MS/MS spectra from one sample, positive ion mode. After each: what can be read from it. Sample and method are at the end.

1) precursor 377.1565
377.1560	100	precursor
360.1484	6
359.1812	2
359.1457	51	C18H24NaO6+ loss of H2O
341.1744	1
341.1347	2
331.1519	3	C17H24NaO5+ loss of CH2O2
318.0432	1
287.1248	4	C15H20NaO4+ loss of C3H6O3
285.1461	1
197.0419	2
195.0651	2
145.1011	1
120.0806	2
109.1010	3	C8H13+
86.0962	2
C18H26NaO7+; most likely C18H26O7 as [M+Na]+. No structure assigned. It comes off at 3.4 min.

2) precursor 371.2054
337.1633	10	C18H25O6+ loss of CH6O
319.1532	13	C18H23O5+ loss of CH8O2
312.1881	11
311.1845	97	C17H27O5+ loss of C2H4O2
301.1431	11	C18H21O4+ loss of CH10O3
293.1741	27	C17H25O4+ loss of C2H6O3
191.1064	22	C12H15O2+ loss of C7H16O5
163.1114	57	C11H15O+
161.0957	11	C11H13O+
147.1164	10	C11H15+
147.0649	21	C6H11O4+
145.1010	17	C11H13+
135.1166	16	C10H15+
129.0544	48	C6H9O3+
113.0595	9	C6H9O2+
111.0439	100	C6H7O2+
101.0596	12	C5H9O2+
85.0647	18	C5H9O+
C19H31O7+; most likely C19H30O7 as [M+H]+. No structure assigned. It comes off at 3.4 min.

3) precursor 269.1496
269.1495	100	precursor
252.1224	6	C13H18NO4+ loss of NH3
246.0712	9
241.1542	12	C12H21N2O3+ loss of CO
228.0603	9
224.1277	29	C12H18NO3+ loss of CH3NO
223.1437	29	C12H19N2O2+ loss of CH2O2
218.0809	6
212.0784	4	C9H12N2O4+•
208.0962	3	C11H14NO3+ loss of C2H7NO
198.1122	8	C10H16NO3+ loss of C3H5NO
180.1014	4	C10H14NO2+ loss of C3H7NO2
178.1224	8	C11H16NO+ loss of C2H5NO3
156.1015	3	C8H14NO2+ loss of C5H7NO2
156.0652	5	C7H10NO3+ loss of C6H11NO
138.1275	8	C9H16N+ loss of C4H5NO4
114.0548	3	C5H8NO2+ loss of C8H13NO2
85.0646	4	C5H9O+ loss of C8H12N2O3
Best ion formula, uncertain: C13H21N2O4+. It comes off at 3.4 min.

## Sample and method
Source: Alternaria
Mass spectrometer: Q Exactive
Material: fungal culture extract
Method: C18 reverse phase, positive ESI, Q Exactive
Time: 3 weeks
Extract: ethyl acetate
Study: Chemical and Genetic Fungal Diversity
Tags: LCMS, ALTERNARIA
Repository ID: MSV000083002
